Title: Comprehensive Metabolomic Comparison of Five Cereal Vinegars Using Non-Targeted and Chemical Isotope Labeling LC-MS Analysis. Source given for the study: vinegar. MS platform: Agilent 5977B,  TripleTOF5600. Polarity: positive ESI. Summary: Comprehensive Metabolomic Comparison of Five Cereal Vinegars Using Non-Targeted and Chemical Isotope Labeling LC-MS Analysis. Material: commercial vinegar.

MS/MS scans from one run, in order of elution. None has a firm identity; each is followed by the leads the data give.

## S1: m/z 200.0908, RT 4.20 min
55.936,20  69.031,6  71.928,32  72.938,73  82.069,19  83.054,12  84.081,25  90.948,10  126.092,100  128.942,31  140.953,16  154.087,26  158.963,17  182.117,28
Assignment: Assigned ions: 154.087 C8H12NO2+, 126.092 C7H12NO+, 84.081 C5H10N+. Best ion formula, uncertain: C9H14NO4+.

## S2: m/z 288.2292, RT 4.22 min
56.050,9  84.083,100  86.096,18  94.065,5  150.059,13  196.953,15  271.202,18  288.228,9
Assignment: Neutral losses: NH3 to 271.202. Assigned ions: 271.202 C14H27N2O3+, 86.096 C5H12N+. Likely formula C14H29N3O3 ([M+H]+, ion C14H30N3O3+). Much of the strong signal is not assigned to this ion.

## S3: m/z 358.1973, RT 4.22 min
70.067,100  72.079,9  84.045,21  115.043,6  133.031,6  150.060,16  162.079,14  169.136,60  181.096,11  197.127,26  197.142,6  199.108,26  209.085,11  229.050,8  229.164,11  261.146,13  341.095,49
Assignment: Best ion formula, uncertain: C16H28N3O6+. Much of the strong signal is not assigned to this ion.

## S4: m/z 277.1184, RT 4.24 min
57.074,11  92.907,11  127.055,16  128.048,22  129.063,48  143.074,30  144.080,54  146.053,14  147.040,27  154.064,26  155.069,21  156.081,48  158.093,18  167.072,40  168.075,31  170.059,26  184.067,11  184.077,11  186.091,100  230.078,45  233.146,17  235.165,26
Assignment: Assigned ions: 186.091 C12H12NO+, 184.077 C12H10NO+, 156.081 C11H10N+, 147.040 C4H7N2O4+, 144.080 C10H10N+, 127.055 C10H7+. Likely formula C14H16N2O4 ([M+H]+, ion C14H17N2O4+). Estimated probability 0.81.

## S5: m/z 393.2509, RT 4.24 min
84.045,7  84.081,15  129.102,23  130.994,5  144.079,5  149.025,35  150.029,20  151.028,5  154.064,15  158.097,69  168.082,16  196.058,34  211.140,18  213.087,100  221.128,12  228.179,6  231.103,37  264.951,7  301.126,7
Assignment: Fragments with one fitting formula: 158.097 C11H12N+, 84.081 C5H10N+, 84.045 C4H6NO+.

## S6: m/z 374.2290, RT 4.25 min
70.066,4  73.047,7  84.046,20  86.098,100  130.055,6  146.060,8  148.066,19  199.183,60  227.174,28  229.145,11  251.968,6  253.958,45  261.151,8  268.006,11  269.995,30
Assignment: Ion formula C17H32N3O6+; adduct and structure open. This scan alone may not settle the call. Much of the strong signal is not assigned to this ion.

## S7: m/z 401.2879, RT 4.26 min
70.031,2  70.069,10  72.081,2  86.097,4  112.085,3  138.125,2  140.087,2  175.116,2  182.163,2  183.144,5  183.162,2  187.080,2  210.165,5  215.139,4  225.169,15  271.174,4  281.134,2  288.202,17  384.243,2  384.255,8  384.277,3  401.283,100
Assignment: Fragments with one fitting formula: 86.097 C5H12N+, 72.081 C4H10N+.

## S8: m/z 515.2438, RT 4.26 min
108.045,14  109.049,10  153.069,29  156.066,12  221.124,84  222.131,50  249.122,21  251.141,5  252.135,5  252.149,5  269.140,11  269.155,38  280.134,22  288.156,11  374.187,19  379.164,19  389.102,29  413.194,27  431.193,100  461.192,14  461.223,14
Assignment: Fragments with one fitting formula: 109.049 C3H9O4+, 108.045 C6H6NO+.

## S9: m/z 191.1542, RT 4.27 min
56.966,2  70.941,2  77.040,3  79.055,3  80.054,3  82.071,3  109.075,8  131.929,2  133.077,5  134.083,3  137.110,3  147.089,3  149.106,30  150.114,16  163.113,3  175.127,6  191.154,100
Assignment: Likely formula C12H18N2 ([M+H]+, ion C12H19N2+).

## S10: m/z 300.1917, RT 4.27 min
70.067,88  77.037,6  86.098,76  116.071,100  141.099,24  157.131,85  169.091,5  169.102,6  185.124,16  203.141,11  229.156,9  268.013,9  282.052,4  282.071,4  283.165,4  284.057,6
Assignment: Ion formula C14H26N3O4+; adduct and structure open. This scan alone may not settle the call. Much of the strong signal is not assigned to this ion.

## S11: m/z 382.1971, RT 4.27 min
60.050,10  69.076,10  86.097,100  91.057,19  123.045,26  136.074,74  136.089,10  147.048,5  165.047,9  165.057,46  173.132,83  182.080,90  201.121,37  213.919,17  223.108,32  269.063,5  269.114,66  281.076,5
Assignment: [M+H]+ of C18H27N3O6; a weak lead is Ile-Ser-Tyr, CCC(C)C(N)C(=O)NC(CO)C(=O)NC(Cc1ccc(O)cc1)C(=O)O or something close to it. Likely class: Polypeptides. Estimated probability 0.52.
Candidates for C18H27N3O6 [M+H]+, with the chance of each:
  Ile-Ser-Tyr, CCC(C)C(N)C(=O)NC(CO)C(=O)NC(Cc1ccc(O)cc1)C(=O)O, p=0.43
  other, p=0.57

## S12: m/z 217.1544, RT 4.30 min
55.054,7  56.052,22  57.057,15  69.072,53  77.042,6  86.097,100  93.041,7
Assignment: Fragments with one fitting formula: 86.097 C5H12N+, 55.054 C4H7+.

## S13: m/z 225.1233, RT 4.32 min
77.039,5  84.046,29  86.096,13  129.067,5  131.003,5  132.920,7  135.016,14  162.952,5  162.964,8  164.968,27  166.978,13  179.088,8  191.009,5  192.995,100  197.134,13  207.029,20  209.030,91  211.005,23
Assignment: Best ion formula, uncertain: C11H17N2O3+. This scan alone may not settle the call. Much of the strong signal is not assigned to this ion.

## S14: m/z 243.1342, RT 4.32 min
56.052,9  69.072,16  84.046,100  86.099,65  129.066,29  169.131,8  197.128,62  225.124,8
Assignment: Neutral losses: CH2O2 to 197.128. Best ion formula, uncertain: C11H19N2O4+. Another ion of the same compound would help confirm this. Much of the strong signal is not assigned to this ion.

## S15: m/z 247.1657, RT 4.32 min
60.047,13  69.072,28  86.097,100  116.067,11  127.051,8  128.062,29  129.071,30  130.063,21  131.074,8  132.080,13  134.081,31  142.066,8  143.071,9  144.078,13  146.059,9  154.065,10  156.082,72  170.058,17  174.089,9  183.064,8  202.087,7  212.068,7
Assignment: Assigned ions: 134.081 C5H12NO3+, 129.071 C10H9+, 86.097 C5H12N+. Likely formula C11H22N2O4 ([M+H]+, ion C11H23N2O4+). Likely class: Carboxylic acids and derivatives. Estimated probability 0.90.

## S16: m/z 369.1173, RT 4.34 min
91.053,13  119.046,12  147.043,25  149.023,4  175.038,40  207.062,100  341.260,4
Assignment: Best ion formula, uncertain: C17H21O9+. This spectrum alone may not be enough to confirm it. Much of the strong signal is not assigned to this ion.

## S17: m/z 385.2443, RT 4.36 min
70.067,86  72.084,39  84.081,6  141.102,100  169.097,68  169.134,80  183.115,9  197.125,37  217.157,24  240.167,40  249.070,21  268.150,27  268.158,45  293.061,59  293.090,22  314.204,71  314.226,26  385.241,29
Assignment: Fragment formulas: 169.134 C9H17N2O+, 169.097 C8H13N2O2+, 141.102 C7H13N2O+. Likely formula C18H32N4O5 ([M+H]+, ion C18H33N4O5+).

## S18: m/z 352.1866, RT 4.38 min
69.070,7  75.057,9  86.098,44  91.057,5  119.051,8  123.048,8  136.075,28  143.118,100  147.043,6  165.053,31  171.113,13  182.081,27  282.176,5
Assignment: [M+H]+ of C17H25N3O5; a weak lead is Gly-Ile-Tyr, CCC(C)C(NC(=O)CN)C(=O)NC(Cc1ccc(O)cc1)C(=O)O or something close to it. Estimated probability 0.52.
Candidates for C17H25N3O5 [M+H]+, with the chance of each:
  Gly-Leu-Tyr, CC(C)CC(NC(=O)CN)C(=O)NC(Cc1ccc(O)cc1)C(=O)O, p=0.20
  Gly-Ile-Tyr, CCC(C)C(NC(=O)CN)C(=O)NC(Cc1ccc(O)cc1)C(=O)O, p=0.12
  other, p=0.68

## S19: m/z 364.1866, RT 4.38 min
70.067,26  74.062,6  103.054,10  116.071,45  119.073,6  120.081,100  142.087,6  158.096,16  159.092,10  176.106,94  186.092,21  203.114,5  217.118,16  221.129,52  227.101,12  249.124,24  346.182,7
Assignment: [M+H]+ of C18H25N3O5; probably Phe-Thr-Pro, CC(O)C(NC(=O)C(N)Cc1ccccc1)C(=O)N1CCCC1C(=O)O or a near isomer. Likely class: Carboxylic acids and derivatives. Estimated probability 0.73.
Candidates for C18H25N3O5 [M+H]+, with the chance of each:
  Phe-Thr-Pro, CC(O)C(NC(=O)C(N)Cc1ccccc1)C(=O)N1CCCC1C(=O)O, p=0.73
  other, p=0.27

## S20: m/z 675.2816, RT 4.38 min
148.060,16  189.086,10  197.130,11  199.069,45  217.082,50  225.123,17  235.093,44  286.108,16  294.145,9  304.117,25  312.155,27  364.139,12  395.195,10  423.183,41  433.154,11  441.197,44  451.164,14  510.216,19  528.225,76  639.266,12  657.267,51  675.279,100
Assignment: Candidate ion formulas, none certain: C39H39N4O7+ 0.18.

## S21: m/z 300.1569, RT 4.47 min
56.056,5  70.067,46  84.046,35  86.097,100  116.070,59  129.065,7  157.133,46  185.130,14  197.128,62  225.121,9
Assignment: Likely formula C13H21N3O5 ([M+H]+, ion C13H22N3O5+). Estimated probability 0.76.

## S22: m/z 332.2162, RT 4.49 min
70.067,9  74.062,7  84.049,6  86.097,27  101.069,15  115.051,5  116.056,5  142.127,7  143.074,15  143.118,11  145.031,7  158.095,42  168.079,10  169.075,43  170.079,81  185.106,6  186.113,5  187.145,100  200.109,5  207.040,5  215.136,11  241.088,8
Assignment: Likely formula C15H29N3O5 ([M+H]+, ion C15H30N3O5+). This scan alone may not settle the call. Estimated probability 0.77.
Candidates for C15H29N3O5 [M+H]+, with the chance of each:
  Thr-Leu-Val, CC(C)CC(NC(=O)C(N)C(C)O)C(=O)NC(C(=O)O)C(C)C, p=0.12
  Thr-Ile-Val, CCC(C)C(NC(=O)C(N)C(C)O)C(=O)NC(C(=O)O)C(C)C, p=0.08
  other, p=0.80
